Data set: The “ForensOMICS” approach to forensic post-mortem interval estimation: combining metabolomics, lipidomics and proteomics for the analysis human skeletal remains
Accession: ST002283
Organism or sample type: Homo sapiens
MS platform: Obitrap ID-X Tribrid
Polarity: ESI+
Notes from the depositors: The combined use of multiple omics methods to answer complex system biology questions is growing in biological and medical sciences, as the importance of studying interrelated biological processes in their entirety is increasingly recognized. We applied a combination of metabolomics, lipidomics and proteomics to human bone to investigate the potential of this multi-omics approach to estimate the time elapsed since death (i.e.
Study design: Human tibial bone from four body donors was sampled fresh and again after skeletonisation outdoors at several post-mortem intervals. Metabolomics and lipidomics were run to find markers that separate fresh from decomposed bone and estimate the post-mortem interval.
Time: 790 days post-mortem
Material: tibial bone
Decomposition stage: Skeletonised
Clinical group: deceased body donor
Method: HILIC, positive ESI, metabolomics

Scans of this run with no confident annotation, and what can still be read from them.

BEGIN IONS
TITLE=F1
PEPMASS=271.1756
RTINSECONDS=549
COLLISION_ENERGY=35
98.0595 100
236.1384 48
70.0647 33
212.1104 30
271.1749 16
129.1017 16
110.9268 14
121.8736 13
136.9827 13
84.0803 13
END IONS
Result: C12H23N4O3+; most likely C12H22N4O3 as [M+H]+. No structure assigned. Estimated probability 0.79.
Ranked candidates for C12H22N4O3 [M+H]+: NCCCCC(NC(=O)C1CCCN1C=O)C(N)=O (in silico) 0.20; none of these 0.80
Peaks: m/z 271.1749 C12H23N4O3+ precursor; m/z 236.1384 C12H18N3O2+ (H2O + NH3 lost); m/z 129.1017 C6H13N2O+; m/z 98.0595 C5H8NO+; m/z 84.0803 C5H10N+; m/z 70.0647 C4H8N+

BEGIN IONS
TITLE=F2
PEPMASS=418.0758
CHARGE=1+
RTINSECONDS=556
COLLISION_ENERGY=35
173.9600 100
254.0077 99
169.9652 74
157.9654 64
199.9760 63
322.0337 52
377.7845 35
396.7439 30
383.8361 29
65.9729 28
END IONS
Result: Likely iron adduct ion: FeC12H26O12+. Estimated probability 0.80.

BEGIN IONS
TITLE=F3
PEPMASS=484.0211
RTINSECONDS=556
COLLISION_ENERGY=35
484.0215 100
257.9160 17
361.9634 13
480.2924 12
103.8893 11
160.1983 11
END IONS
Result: Tentative composition C9H21NNaO16P2+.
